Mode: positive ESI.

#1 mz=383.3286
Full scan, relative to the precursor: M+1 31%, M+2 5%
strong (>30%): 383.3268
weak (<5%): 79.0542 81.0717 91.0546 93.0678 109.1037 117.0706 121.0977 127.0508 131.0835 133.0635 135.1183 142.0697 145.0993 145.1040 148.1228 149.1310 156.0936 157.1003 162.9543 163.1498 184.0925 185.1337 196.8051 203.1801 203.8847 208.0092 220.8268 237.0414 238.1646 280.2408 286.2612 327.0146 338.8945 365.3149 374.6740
Best ion formula, uncertain: C27H43O+. A better scan would help confirm this. Eluted at 656 s. Collision energy 15.

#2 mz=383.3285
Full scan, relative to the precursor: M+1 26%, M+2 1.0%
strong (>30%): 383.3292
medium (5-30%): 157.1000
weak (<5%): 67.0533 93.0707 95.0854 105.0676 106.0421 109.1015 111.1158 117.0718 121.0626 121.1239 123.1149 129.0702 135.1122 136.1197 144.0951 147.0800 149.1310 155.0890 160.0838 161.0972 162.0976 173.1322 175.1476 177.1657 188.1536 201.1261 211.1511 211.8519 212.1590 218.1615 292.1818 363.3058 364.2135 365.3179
Best ion formula, uncertain: C27H43O+. A better scan would help confirm this. Eluted at 658 s. Collision energy 15.
Ranked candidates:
- alfacalcidol, C=C1C(=CC=C2CCCC3(C)C2CCC3C(C)CCCC(C)C)CC(O)CC1O as [M+H-H2O]+ (0.06)
- 7alpha,25-dihydroxycholesterol, CC(CCCC(C)(C)O)C1CCC2C3C(O)C=C4CC(O)CCC4(C)C3CCC12C as [M+H-2H2O]+ (0.03)
- CC(C=O)CCCC(C)C1CCC2C3C=CC4=CCCCC4(C)C3CCC12C as [M+H]+ (0.03)
- none of these (0.88)
Peaks:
- 67.0533 C5H7+
- 93.0707 C7H9+
- 95.0854 C7H11+
- 105.0676 C8H9+
- 109.1015 C8H13+
- 111.1158 C8H15+
- 121.0626 C8H9O+
- 123.1149 C9H15+
- 129.0702 C10H9+
- 147.0800 C10H11O+
- 149.1310 C11H17+
- 157.1000 C12H13+
- 161.0972 C11H13O+
- 173.1322 C13H17+
- 175.1476 C13H19+
- 201.1261 C14H17O+
- 365.3179 C27H41+
- 383.3292 C27H43O+ precursor

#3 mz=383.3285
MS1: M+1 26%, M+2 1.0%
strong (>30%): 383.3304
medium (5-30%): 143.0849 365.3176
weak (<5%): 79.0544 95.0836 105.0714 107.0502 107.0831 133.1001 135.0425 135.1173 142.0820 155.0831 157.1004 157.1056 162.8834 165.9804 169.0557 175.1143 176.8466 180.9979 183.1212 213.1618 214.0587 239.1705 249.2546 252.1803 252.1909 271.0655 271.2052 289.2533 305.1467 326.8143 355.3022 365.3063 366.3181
Best ion formula, uncertain: C27H43O+. Eluted at 658 s. Collision energy 15.

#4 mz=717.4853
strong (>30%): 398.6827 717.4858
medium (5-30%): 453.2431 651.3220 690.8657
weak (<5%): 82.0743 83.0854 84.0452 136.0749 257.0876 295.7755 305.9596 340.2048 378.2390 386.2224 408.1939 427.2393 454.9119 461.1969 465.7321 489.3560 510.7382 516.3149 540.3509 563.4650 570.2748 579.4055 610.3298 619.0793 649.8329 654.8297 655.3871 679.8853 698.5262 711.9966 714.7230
Low-mass fragments fit 84.0452 C4H6NO+, 83.0854 C6H11+. Formula: undetermined. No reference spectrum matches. The spectrum may be mixed. Eluted at 659 s. Collision energy 15.

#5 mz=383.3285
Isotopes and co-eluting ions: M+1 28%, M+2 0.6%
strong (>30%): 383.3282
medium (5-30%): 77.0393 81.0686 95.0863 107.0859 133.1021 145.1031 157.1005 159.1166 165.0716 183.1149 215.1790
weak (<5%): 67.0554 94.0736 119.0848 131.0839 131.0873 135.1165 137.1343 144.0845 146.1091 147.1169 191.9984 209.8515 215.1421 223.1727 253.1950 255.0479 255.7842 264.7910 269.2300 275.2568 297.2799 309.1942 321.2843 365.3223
Best ion formula, uncertain: C27H43O+. Eluted at 659 s. Collision energy 15.
Ranked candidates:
- cholest-5-ene-3beta,7alpha,26-triol, CC(CO)CCCC(C)C1CCC2C3C(O)C=C4CC(O)CCC4(C)C3CCC12C as [M+H-2H2O]+ (0.09)
- CC(C)CCCC(C)C1CCC2C3C(C=O)=C4C=CCCC4(C)C3CCC12C as [M+H]+ (0.06)
- CC(C)CCCC(C)C1CCC2C3=CC=C4CC(O)C=CC4(C)C3CCC21C as [M+H]+ (0.05)
- none of these (0.80)
Peaks:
- 67.0554 C5H7+
- 77.0393 C6H5+
- 81.0686 C6H9+
- 95.0863 C7H11+
- 107.0859 C8H11+
- 119.0848 C9H11+
- 131.0839 C10H11+
- 133.1021 C10H13+
- 135.1165 C10H15+
- 147.1169 C11H15+
- 157.1005 C12H13+
- 159.1166 C12H15+
- 183.1149 C14H15+
- 215.1421 C15H19O+
- 215.1790 C16H23+
- 253.1950 C19H25+
- 365.3223 C27H41+
- 383.3282 C27H43O+ precursor

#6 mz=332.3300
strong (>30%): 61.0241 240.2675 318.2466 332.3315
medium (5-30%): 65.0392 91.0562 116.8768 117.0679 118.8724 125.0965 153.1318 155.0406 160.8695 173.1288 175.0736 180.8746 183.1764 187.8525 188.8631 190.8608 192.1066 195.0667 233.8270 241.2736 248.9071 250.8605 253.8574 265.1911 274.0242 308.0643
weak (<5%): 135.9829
Tentatively Benzyl-dimethyl-tetradecylammonium, CCCCCCCCCCCCCC[N+](C)(C)Cc1ccccc1 or a related isomer (C23H42N, [M]+). Much of the strong signal is not assigned to this ion. Eluted at 660 s. Collision energy 15.

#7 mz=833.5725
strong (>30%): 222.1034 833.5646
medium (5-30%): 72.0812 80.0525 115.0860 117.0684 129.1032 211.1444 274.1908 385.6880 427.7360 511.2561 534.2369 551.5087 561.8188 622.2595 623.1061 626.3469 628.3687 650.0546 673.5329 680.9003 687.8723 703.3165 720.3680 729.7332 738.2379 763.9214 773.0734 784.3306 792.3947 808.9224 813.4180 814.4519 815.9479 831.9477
Low-mass fragments fit 115.0860 C5H11N2O+, 72.0812 C4H10N+. Formula: undetermined. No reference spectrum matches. The spectrum may be mixed. Eluted at 660 s. Collision energy 15.

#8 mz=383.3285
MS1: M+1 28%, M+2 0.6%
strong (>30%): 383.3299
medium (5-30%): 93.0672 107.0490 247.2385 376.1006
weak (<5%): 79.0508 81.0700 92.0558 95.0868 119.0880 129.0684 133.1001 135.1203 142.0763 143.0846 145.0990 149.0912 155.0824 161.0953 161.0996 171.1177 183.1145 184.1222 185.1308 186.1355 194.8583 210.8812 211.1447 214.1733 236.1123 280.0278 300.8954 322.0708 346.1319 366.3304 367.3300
Best ion formula, uncertain: C27H43O+. A better scan would help confirm this. Eluted at 660 s. Collision energy 15.

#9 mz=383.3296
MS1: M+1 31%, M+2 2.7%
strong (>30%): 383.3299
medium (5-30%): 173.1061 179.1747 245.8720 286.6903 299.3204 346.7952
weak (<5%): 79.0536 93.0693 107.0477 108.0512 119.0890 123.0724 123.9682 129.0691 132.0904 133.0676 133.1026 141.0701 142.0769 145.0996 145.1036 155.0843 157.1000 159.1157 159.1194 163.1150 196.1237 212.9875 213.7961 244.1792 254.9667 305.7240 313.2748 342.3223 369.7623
Best ion formula, uncertain: C27H43O+. A better scan would help confirm this. Eluted at 661 s. Collision energy 15.

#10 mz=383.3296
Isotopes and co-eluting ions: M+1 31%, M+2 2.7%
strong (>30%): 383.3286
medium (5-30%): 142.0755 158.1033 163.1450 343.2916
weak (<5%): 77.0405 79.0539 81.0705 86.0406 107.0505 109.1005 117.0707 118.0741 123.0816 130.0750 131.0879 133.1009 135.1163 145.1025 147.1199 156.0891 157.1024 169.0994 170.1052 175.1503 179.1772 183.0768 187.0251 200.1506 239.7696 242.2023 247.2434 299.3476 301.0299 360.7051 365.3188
Best ion formula, uncertain: C27H43O+. A better scan would help confirm this. Eluted at 662 s. Collision energy 15.

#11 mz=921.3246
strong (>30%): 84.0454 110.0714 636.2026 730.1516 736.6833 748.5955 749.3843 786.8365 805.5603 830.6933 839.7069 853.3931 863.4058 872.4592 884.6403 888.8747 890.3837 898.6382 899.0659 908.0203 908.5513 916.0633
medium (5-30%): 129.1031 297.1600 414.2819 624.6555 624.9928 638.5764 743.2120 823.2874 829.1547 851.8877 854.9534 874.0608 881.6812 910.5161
Low-mass fragments fit 84.0454 C4H6NO+. Often a marker: 84.0454 (glutamate or glutamine fragment); isomers are possible. Formula: undetermined. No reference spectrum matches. The spectrum may be mixed. Eluted at 662 s. Collision energy 15.

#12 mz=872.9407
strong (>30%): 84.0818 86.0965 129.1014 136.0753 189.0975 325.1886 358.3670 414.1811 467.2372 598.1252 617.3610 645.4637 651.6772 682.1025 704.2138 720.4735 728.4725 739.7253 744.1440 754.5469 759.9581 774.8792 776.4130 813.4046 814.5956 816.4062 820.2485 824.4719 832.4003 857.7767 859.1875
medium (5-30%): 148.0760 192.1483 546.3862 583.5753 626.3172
Low-mass fragments fit 86.0965 C5H12N+, 84.0818 C5H10N+. Often a marker: 86.0965 (leucine or isoleucine immonium), 84.0818 (lysine or pipecolate immonium); isomers are possible. Formula: undetermined. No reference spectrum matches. The spectrum may be mixed. Eluted at 663 s. Collision energy 15.

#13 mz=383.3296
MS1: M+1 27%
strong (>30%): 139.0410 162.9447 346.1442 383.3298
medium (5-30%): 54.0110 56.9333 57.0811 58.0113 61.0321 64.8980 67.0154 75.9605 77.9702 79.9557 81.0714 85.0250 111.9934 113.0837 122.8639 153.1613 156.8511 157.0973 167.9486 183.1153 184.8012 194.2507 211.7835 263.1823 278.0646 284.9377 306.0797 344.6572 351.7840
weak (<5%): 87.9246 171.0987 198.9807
Best ion formula, uncertain: C27H43O+. A better scan would help confirm this. Much of the strong signal is not assigned to this ion. Eluted at 663 s. Collision energy 15.

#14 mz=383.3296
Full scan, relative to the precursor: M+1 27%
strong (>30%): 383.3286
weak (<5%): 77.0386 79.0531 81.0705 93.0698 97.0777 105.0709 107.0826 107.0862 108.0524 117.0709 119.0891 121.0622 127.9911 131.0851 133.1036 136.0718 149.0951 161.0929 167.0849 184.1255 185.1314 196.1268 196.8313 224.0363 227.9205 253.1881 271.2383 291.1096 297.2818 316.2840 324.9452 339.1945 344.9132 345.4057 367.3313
Best ion formula, uncertain: C27H43O+. A better scan would help confirm this. Eluted at 665 s. Collision energy 15.

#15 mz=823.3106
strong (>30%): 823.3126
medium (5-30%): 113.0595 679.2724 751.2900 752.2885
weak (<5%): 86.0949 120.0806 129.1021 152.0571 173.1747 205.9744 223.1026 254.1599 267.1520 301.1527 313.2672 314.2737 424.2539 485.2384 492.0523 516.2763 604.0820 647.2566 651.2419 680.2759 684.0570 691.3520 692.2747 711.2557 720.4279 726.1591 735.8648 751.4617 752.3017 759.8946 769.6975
Low-mass fragments fit 173.1747 C8H21N4+, 86.0949 C5H12N+. Formula: undetermined. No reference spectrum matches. The spectrum may be mixed. Eluted at 666 s. Collision energy 15.

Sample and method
MS platform: Waters SYNAPT G2-S
